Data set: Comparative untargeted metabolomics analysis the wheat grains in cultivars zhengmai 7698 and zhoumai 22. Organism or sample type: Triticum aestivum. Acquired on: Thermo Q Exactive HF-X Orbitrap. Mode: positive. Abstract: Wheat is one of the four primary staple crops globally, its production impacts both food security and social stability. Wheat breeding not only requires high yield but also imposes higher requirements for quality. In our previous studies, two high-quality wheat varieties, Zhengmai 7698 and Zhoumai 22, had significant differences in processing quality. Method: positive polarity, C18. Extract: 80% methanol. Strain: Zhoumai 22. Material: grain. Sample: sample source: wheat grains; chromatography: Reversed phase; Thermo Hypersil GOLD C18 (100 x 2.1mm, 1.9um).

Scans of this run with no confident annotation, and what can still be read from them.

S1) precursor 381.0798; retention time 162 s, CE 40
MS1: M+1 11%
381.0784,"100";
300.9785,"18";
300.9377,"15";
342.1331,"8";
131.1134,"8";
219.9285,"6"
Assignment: Reads as inorganic or metal-containing ion. (p = 0.65)

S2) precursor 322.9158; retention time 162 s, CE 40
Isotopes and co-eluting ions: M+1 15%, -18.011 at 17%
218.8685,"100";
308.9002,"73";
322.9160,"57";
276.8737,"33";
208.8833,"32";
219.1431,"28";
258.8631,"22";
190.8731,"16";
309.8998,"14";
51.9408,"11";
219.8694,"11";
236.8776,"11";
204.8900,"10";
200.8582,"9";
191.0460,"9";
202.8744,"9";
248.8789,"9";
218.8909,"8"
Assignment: Reads as inorganic or metal-containing ion. (p = 0.80)

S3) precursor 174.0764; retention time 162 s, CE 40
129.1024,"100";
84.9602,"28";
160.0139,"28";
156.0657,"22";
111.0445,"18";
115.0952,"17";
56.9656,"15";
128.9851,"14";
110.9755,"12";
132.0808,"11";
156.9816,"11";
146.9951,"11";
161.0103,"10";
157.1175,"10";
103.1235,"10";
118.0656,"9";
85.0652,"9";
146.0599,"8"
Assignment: Ion formula probably C7H12NO4+. The call may need more than this one scan. Much of the strong signal is not assigned to this ion. The spectrum may be mixed.

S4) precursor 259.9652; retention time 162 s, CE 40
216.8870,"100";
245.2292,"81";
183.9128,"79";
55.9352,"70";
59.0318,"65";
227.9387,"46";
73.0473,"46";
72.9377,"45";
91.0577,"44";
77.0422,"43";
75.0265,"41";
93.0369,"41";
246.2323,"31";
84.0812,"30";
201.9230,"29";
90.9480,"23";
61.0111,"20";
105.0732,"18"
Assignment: Likely iron adduct ion: FeC4H12O7S+. (p = 0.86) The spectrum may be mixed.

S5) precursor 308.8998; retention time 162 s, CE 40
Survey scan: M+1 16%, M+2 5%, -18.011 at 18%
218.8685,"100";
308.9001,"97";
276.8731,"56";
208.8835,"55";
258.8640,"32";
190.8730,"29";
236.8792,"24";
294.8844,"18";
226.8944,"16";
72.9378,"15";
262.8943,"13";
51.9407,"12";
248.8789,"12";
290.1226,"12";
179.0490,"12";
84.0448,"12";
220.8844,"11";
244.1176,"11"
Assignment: Reads as inorganic or metal-containing ion. (p = 0.80)

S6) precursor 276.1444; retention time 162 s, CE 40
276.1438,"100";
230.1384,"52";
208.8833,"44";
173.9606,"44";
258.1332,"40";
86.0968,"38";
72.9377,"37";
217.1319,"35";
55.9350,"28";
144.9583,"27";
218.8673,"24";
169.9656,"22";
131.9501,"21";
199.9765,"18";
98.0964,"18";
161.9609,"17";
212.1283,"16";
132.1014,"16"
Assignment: Ion formula C12H22NO6+; adduct and structure open. This scan alone may not settle the call. The spectrum may be mixed.

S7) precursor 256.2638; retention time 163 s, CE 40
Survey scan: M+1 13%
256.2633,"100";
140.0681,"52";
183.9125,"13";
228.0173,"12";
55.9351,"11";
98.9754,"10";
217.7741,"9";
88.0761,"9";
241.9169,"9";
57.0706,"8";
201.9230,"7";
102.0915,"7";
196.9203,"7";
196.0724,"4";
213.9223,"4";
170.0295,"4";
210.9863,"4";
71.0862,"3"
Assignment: Ion C16H34NO+, likely [M+H]+ of C16H33NO; structure open.

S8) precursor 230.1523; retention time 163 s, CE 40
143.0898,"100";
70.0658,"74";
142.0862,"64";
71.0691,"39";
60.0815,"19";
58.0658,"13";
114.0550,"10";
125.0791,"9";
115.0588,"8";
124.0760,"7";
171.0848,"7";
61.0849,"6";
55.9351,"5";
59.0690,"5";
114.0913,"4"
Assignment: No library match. No confident formula. By mass alone: 124.0760 C7H10NO+, 70.0658 C4H8N+, 60.0815 C3H10N+, 58.0658 C3H8N+. Possible markers: 70.0658 (proline immonium). The spectrum may be mixed.

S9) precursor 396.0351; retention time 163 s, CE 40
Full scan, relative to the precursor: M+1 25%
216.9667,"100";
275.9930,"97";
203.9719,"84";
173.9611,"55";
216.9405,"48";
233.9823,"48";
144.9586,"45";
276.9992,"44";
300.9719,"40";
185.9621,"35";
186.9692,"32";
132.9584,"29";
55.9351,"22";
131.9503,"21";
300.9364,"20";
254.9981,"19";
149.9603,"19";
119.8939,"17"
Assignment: Reads as inorganic or metal-containing ion. (p = 0.80)

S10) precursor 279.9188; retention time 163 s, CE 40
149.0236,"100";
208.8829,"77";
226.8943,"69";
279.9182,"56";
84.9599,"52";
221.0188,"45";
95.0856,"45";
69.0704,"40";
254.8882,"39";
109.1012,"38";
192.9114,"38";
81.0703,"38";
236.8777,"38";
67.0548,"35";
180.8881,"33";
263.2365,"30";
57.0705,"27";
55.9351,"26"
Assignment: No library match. No confident formula. By mass alone: 69.0704 C5H9+, 67.0548 C5H7+, 57.0705 C4H9+. The spectrum may be mixed.

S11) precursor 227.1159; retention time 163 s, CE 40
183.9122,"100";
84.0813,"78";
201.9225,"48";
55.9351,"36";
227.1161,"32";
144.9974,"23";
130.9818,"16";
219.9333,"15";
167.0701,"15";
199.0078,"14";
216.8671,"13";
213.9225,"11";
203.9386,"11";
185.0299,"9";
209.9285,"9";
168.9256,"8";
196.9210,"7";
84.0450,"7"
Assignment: Ion formula C12H16N2NaO+; adduct and structure open. Another ion of the same compound would help confirm this. Much of the strong signal is not assigned to this ion. The spectrum may be mixed.

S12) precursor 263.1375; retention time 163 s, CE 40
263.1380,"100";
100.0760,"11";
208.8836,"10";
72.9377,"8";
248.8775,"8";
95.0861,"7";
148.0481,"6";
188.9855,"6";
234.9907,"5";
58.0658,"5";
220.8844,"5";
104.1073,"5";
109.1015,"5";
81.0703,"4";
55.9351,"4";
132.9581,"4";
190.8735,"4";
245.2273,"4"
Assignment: Ion formula probably C12H20N2NaO3+. Another ion of the same compound would help confirm this. The spectrum may be mixed.

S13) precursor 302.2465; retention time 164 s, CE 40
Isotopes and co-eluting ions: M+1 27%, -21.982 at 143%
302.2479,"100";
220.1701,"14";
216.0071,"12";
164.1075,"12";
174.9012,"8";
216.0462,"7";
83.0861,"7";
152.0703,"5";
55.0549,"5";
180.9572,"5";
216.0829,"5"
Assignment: Ion formula probably C20H32NO+. This scan alone may not settle the call.

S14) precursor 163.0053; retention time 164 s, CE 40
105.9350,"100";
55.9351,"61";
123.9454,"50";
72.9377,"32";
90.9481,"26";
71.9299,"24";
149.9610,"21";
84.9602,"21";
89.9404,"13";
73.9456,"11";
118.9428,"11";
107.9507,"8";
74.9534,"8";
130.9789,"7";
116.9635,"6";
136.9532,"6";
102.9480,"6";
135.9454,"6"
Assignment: Reads as inorganic or metal-containing ion. (p = 0.80) The spectrum may be mixed.

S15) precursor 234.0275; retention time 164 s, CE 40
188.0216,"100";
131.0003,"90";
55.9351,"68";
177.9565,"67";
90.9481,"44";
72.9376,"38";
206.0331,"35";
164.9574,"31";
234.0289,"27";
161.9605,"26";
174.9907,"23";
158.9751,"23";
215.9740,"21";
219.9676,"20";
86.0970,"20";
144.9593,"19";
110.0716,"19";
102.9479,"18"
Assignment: Reads as inorganic or metal-containing ion. (p = 0.80) The spectrum may be mixed.

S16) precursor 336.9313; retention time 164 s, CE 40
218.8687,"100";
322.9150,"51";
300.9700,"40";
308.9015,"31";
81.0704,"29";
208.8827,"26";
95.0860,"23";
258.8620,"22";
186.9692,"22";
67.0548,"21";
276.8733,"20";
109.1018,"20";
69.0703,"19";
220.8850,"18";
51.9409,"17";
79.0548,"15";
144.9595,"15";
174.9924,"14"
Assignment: Likely iron adduct ion: Fe2C4H16NO7Cl+. (p = 0.54) The spectrum may be mixed.

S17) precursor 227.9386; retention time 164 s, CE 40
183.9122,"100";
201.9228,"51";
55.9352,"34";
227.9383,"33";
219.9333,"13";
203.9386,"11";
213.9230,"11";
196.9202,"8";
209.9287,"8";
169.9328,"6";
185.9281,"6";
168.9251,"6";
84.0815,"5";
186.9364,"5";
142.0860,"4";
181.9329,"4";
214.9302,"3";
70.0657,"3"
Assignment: Reads as inorganic or metal-containing ion. (p = 0.80)

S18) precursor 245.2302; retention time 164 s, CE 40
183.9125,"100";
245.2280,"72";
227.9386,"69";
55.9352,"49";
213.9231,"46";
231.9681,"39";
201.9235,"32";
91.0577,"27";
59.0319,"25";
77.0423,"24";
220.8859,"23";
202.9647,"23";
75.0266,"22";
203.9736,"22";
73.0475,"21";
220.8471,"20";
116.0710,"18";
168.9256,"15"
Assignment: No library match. No confident formula. The spectrum may be mixed.

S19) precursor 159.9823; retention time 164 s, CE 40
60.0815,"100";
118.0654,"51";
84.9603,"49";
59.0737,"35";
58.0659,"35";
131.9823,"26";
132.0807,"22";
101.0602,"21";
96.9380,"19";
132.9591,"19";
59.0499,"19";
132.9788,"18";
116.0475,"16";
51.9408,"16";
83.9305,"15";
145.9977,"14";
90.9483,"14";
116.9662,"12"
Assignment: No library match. No confident formula. The spectrum may be mixed.

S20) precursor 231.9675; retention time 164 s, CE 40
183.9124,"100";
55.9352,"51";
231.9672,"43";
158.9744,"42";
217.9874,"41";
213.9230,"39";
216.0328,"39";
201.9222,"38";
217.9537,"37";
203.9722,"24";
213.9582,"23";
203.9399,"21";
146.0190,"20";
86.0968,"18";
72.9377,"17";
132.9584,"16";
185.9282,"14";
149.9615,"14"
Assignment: Reads as inorganic or metal-containing ion. (p = 0.80) The spectrum may be mixed.

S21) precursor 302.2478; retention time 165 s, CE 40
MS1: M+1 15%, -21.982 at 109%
302.2474,"100" <C20H32NO+ (precursor)>;
164.1078,"11" <C10H14NO+>;
220.1697,"11" <C14H22NO+ (loss of C6H10)>;
192.1755,"6" <C13H22N+>;
83.0863,"5" <C6H11+>;
274.0805,"4"
Assignment: Ion formula probably C20H32NO+. This scan alone may not settle the call. (p = 0.83).
Candidates for C20H31NO [M+H]+, with the chance of each: OC(CCN1CCCCC1)(c1ccccc1)C1CCCCC1, p=17% | other, p=83%

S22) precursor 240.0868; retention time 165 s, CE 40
240.0861,"100" <C11H14NO5+ (precursor)>;
58.0658,"65" <C3H8N+>;
194.0816,"41" <C10H12NO3+ (loss of CH2O2)>;
150.0552,"37" <C8H8NO2+ (loss of C3H6O3)>;
196.0970,"37" <C10H14NO3+ (loss of CO2)>;
84.0813,"32" <C5H10N+>;
128.1071,"23";
181.9168,"20";
123.0680,"14" <C7H9NO+•>;
212.0409,"13";
55.9349,"12";
199.9283,"10";
226.9218,"9";
181.0492,"8" <C9H9O4+ (loss of C2H5NO)>;
70.0658,"7" <C4H8N+>;
144.1021,"7";
168.1022,"7" <C9H14NO2+ (loss of C2O3)>;
98.0973,"6"
Assignment: Ion formula probably C11H14NO5+. (p = 0.84) The spectrum may be mixed.

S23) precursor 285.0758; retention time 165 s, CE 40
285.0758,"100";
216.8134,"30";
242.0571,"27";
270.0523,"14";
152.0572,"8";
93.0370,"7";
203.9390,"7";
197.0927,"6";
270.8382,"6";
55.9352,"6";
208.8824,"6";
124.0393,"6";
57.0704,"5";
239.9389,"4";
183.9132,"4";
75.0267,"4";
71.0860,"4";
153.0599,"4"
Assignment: Ion formula probably C16H13O5+. The spectrum may be mixed.

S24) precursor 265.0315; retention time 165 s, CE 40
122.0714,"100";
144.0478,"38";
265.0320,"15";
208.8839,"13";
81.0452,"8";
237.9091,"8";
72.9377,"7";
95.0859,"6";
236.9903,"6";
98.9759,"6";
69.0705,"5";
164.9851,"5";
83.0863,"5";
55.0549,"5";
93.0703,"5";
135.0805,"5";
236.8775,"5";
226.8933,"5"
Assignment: Ion formula C10H10NaO7+; adduct and structure open. Another ion of the same compound would help confirm this. The spectrum may be mixed.

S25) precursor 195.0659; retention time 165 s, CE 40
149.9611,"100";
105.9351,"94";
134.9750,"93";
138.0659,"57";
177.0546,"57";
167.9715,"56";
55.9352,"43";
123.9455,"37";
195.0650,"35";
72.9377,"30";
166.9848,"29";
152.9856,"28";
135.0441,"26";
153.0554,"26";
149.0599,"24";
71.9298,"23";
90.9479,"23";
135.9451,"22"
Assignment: Ion formula probably C10H11O4+. Another ion of the same compound would help confirm this. Much of the strong signal is not assigned to this ion. The spectrum may be mixed.
